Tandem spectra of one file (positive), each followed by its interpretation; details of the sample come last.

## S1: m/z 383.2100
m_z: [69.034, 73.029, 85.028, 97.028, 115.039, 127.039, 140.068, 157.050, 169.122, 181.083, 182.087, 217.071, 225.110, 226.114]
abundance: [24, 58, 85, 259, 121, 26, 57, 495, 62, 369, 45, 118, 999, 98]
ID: Low-mass fragments fit 115.039 C5H7O3+, 85.028 C4H5O2+, 73.029 C3H5O2+. Formula: undetermined. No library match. RT 1.2 min.

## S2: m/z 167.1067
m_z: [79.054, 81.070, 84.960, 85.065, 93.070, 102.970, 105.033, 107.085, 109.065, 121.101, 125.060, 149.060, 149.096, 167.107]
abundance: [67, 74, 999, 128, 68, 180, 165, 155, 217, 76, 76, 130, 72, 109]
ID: C10H15O2+; most likely C10H14O2 as [M+H]+. No structure assigned. Some main peaks are unassigned, so the spectrum may be mixed. RT 1.2 min.

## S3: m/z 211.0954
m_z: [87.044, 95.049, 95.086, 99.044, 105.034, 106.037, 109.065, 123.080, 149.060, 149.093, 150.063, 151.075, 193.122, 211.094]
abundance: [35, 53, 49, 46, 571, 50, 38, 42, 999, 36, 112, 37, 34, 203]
ann: [null, "C6H7O+", "C7H11+", "C5H7O2+", "C7H5O+", null, null, null, "C9H9O2+", null, null, null, null, "C11H15O4+ (precursor)"]
ID: Tentatively 2-(2-Hydroxyethoxy)ethyl benzoate, O=C(OCCOCCO)c1ccccc1 or a related isomer (C11H14O4, [M+H]+). RT 1.2 min.
Possible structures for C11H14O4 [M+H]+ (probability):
- 2-(2-Hydroxyethoxy)ethyl benzoate, O=C(OCCOCCO)c1ccccc1, p=42%
- something else, p=58%

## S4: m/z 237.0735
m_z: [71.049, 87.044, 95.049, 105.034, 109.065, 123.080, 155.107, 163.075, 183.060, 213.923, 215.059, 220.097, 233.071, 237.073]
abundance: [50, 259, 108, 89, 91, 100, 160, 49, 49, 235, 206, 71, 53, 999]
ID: C10H14NaO5+; most likely C10H14O5 as [M+Na]+. No structure assigned. RT 1.3 min.

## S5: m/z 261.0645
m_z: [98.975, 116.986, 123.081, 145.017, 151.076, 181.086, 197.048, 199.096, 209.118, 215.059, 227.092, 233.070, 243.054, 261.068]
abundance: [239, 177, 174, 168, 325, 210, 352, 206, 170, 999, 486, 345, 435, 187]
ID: Likely metal adduct ion. RT 1.3 min.

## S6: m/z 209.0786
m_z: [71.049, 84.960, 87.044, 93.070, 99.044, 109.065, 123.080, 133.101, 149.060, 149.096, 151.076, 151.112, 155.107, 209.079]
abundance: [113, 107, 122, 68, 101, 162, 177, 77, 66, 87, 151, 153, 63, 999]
ann: ["C4H7O+", null, "C4H7O2+", "C7H9+", "C5H7O2+", "C7H9O+", null, null, "C9H9O2+", null, "C9H11O2+", null, null, "C9H14NaO4+ (precursor)"]
ID: C9H14NaO4+; most likely C9H14O4 as [M+Na]+. No structure assigned. Another ion of the same compound would help confirm this. RT 1.3 min.

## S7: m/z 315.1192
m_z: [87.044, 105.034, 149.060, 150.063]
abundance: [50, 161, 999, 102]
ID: Ranked ion formulas (unconfirmed): C13H19N2O7+ (score 0.35, explains 96%). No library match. RT 1.3 min.

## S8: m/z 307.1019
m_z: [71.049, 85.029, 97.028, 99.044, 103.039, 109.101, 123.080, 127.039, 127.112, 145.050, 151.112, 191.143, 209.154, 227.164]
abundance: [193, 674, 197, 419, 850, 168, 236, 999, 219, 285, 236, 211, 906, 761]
ann: ["C4H7O+", "C4H5O2+", "C5H5O2+", "C5H7O2+", "C4H7O3+", "C8H13+", null, "C6H7O3+", "C8H15O+", "C6H9O4+", "C10H15O+", null, null, null]
ID: C12H19O9+; most likely C12H18O9 as [M+H]+. No structure assigned. RT 1.3 min.

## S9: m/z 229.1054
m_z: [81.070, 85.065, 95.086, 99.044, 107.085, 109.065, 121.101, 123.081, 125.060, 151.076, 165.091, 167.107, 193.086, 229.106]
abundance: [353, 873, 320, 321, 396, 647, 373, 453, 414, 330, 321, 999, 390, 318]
ann: ["C6H9+", "C5H9O+", "C7H11+", "C5H7O2+", "C8H11+", "C7H9O+", null, null, "C7H9O2+", null, "C10H13O2+", "C10H15O2+", "C11H13O3+", "C11H17O5+ (precursor)"]
ID: C11H17O5+; most likely C11H16O5 as [M+H]+. No structure assigned. A better scan would help confirm this. RT 1.3 min.

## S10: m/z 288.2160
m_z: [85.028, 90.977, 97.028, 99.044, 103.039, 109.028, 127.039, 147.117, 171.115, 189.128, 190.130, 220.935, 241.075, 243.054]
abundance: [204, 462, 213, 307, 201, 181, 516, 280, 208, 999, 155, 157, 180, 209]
ann: ["C4H5O2+", null, "C5H5O2+", "C5H7O2+", "C4H7O3+", "C6H5O2+", "C6H7O3+", "C11H15+", null, "C13H17O+", null, null, null, null]
ID: Ion formula probably C15H30NO4+. A better scan would help confirm this. RT 1.3 min.

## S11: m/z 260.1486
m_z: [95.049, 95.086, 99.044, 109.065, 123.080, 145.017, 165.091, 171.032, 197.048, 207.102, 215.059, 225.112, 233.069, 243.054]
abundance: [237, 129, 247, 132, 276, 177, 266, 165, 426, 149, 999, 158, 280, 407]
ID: Ion formula probably C12H22NO5+. A better scan would help confirm this. Some main peaks are unassigned, so the spectrum may be mixed. RT 1.3 min.

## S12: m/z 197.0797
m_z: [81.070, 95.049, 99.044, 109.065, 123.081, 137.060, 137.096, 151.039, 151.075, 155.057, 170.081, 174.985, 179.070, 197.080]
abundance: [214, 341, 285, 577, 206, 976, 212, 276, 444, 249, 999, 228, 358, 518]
ann: ["C6H9+", "C6H7O+", "C5H7O2+", "C7H9O+", null, "C8H9O2+", null, "C8H7O3+", "C9H11O2+", null, null, null, "C10H11O3+", "C10H13O4+ (precursor)"]
ID: The ion is C10H13O4+. A better scan would help confirm this. RT 1.3 min.
Possible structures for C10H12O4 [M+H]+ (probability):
- Cantharidin, CC12C(=O)OC(=O)C1(C)C1CCC2O1, p=20%
- 4Hydroxy3MEthoxyPhenylPropionic acid, COc1cc(CCC(=O)O)ccc1O, p=5%
- Furanone A, CCCC1=C(C=CC(=O)O)C(=O)CO1, p=3%
- COc1ccc(CCC(=O)O)cc1O, p=3%
- something else, p=69%

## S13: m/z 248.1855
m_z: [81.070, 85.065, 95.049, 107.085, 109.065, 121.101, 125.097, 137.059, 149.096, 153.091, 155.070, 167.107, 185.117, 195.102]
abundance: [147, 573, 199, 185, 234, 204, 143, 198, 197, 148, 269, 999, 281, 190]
ann: ["C6H9+", "C5H9O+", "C6H7O+", "C8H11+", "C7H9O+", null, null, null, "C10H13O+", "C9H13O2+", null, "C10H15O2+", "C10H17O3+", null]
ID: C12H26NO4+; most likely C12H22O4 as [M+NH4]+. No structure assigned. RT 1.3 min.

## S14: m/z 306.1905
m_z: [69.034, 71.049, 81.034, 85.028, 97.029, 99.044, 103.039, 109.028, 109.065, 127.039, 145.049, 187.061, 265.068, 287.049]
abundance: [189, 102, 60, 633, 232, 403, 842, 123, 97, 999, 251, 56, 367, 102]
ann: ["C4H5O+", "C4H7O+", "C5H5O+", "C4H5O2+", "C5H5O2+", "C5H7O2+", "C4H7O3+", "C6H5O2+", "C7H9O+", "C6H7O3+", "C6H9O4+", null, null, null]
ID: C14H28NO6+; most likely C14H24O6 as [M+NH4]+. No structure assigned. RT 1.3 min.

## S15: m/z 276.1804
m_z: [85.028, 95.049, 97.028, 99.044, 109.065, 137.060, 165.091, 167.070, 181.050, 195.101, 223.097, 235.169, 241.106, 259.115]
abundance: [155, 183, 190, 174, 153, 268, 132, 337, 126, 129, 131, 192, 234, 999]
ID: Ion formula probably C13H26NO5+. Another ion of the same compound would help confirm this. Some main peaks are unassigned, so the spectrum may be mixed. RT 1.3 min.

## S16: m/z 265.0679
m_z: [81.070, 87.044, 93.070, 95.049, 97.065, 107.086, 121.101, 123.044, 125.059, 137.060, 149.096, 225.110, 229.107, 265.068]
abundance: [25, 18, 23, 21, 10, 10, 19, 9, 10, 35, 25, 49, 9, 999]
ann: ["C6H9+", "C4H7O2+", "C7H9+", "C6H7O+", "C6H9O+", "C8H11+", null, "C7H7O2+", "C7H9O2+", "C8H9O2+", null, null, null, "C11H14NaO6+ (precursor)"]
ID: The ion is C11H14NaO6+. Another ion of the same compound would help confirm this. RT 1.3 min.

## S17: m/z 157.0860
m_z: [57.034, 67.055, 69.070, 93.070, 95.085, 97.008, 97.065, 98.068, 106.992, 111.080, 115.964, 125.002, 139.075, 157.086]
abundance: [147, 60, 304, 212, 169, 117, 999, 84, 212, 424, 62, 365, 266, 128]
ann: ["C3H5O+", "C5H7+", "C5H9+", "C7H9+", "C7H11+", null, "C6H9O+", null, null, "C7H11O+", null, null, "C8H11O2+", "C8H13O3+ (precursor)"]
ID: C8H13O3+; most likely C8H12O3 as [M+H]+. No structure assigned. RT 1.3 min.

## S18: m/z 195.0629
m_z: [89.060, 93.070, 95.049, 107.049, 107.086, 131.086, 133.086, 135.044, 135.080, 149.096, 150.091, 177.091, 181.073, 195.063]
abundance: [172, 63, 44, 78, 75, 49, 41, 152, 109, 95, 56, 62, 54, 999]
ann: ["C4H9O2+", "C7H9+", "C6H7O+", "C7H7O+", null, null, null, "C8H7O2+", null, null, null, null, null, "C8H12NaO4+ (precursor)"]
ID: Ion formula probably C8H12NaO4+. A better scan would help confirm this. RT 1.3 min.

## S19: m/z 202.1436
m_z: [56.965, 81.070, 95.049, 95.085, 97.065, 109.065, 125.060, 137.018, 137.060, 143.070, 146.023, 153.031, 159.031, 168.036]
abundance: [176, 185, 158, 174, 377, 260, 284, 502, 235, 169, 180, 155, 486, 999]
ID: C10H20NO3+; most likely C10H16O3 as [M+NH4]+. No structure assigned. Some main peaks are unassigned, so the spectrum may be mixed. RT 1.3 min.

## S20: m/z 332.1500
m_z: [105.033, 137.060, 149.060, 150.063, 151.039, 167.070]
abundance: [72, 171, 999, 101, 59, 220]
ann: ["C7H5O+", "C8H9O2+", "C9H9O2+", null, "C8H7O3+", "C9H11O3+"]
ID: [M+NH4]+ of C18H18O5; best candidate, uncertain: Diethylene glycol dibenzoate, O=C(OCCOCCOC(=O)c1ccccc1)c1ccccc1. RT 1.4 min.
Possible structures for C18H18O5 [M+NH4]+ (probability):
- Diethylene glycol dibenzoate, O=C(OCCOCCOC(=O)c1ccccc1)c1ccccc1, p=67%
- something else, p=33%

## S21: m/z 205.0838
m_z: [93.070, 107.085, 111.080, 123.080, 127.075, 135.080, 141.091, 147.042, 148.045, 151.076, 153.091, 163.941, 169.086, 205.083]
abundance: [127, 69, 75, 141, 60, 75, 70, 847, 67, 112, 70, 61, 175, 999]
ann: ["C7H9+", "C8H11+", "C7H11O+", null, "C7H11O2+", "C9H11O+", "C8H13O2+", "C7H8NaO2+", null, "C9H11O2+", "C9H13O2+", null, "C9H13O3+", "C10H14NaO3+ (precursor)"]
ID: Ion formula probably C10H14NaO3+. RT 1.4 min.
Possible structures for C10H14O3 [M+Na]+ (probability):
- 2,2,6-trimethyl-7,7a-dihydro-3aH-1,3-benzodioxol-4-one, CC1=CC(=O)C2OC(C)(C)OC2C1, p=5%
- 2,2-dimethyl-4,4a,8,8a-tetrahydro-1,3-benzodioxin-5-one, CC1(C)OCC2C(=O)C=CCC2O1, p=4%
- 2,2,3a-trimethyl-4,7a-dihydro-1,3-benzodioxol-5-one, CC1(C)OC2C=CC(=O)CC2(C)O1, p=3%
- something else, p=88%

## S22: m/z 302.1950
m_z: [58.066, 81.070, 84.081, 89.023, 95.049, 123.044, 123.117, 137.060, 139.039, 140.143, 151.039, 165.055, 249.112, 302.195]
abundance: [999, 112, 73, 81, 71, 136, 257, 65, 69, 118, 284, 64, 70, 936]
ann: ["C3H8N+", "C6H9+", "C5H10N+", "C3H5O3+", "C6H7O+", "C7H7O2+", "C9H15+", "C8H9O2+", "C7H7O3+", "C9H18N+", "C8H7O3+", "C9H9O3+", null, "C15H28NO5+ (precursor)"]
ID: Ion formula probably C15H28NO5+. RT 1.4 min.
Possible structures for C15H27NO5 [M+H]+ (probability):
- CC1(C)CC(OC(=O)CCC(=O)OCCO)CC(C)(C)N1, p=38%
- something else, p=62%

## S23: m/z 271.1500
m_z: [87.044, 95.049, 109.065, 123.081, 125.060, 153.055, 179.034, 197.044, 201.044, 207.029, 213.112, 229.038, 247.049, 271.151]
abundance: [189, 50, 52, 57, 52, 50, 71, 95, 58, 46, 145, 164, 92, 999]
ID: Ion formula probably C12H24NaO5+. RT 1.4 min.

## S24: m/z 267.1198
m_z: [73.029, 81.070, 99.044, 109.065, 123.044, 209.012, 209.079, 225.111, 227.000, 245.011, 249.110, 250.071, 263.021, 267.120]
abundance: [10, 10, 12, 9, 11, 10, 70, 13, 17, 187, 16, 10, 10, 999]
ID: The ion is C12H20NaO5+. A better scan would help confirm this. RT 1.4 min.

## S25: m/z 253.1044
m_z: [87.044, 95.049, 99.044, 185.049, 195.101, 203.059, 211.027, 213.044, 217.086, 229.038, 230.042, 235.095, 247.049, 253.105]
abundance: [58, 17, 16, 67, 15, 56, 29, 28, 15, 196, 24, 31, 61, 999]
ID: C11H18NaO5+; most likely C11H18O5 as [M+Na]+. No structure assigned. RT 1.4 min.

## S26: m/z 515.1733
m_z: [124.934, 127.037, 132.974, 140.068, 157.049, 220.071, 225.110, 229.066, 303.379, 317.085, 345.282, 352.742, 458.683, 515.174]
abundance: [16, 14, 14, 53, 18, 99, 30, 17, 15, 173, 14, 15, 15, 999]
ann: [null, "C4H8NaO3+", "CH2NaO6+", null, "C7H9O4+", "C10H13NaO4+•", "C10H18NaO4+", "C17H9O+", null, "C11H18NaO9+", null, null, null, "C21H32NaO13+ (precursor)"]
ID: Ion formula probably C21H32NaO13+. RT 1.4 min.

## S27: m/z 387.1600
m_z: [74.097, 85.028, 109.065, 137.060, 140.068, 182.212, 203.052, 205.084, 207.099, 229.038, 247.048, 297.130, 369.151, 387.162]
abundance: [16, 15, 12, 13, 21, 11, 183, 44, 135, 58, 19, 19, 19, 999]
ann: [null, "C4H5O2+", "C7H9O+", "C8H9O2+", null, null, "C6H12NaO6+", "C10H14NaO3+", "C10H16NaO3+", null, null, "C13H22NaO6+", "C16H26NaO8+", "C16H28NaO9+ (precursor)"]
ID: C16H28NaO9+; most likely C16H28O9 as [M+Na]+. No structure assigned. RT 1.4 min.

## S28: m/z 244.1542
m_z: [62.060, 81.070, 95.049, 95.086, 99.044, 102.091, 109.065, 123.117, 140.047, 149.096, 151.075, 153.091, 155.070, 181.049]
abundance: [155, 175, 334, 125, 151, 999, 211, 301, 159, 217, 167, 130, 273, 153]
ann: [null, "C6H9+", "C6H7O+", "C7H11+", "C5H7O2+", null, "C7H9O+", "C9H15+", "C7H8O3+•", "C10H13O+", "C9H11O2+", "C9H13O2+", "C8H11O3+", null]
ID: Ion formula probably C12H22NO4+. RT 1.4 min.

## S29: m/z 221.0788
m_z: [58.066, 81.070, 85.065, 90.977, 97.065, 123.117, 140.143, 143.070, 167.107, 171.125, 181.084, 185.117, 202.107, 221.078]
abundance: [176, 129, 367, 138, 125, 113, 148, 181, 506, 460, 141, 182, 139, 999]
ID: Ion formula probably C10H14NaO4+. A better scan would help confirm this. RT 1.4 min.

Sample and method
Organism or sample type: Homo sapiens
MS platform: Q Exactive
Study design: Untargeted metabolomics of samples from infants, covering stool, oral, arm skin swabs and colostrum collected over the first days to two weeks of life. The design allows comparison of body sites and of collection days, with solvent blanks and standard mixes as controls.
Sample metadata: extract: ethanol-water (9:1); material: arm skin swab; time: day 6; method: C18 reverse phase, positive ESI, Q Exactive
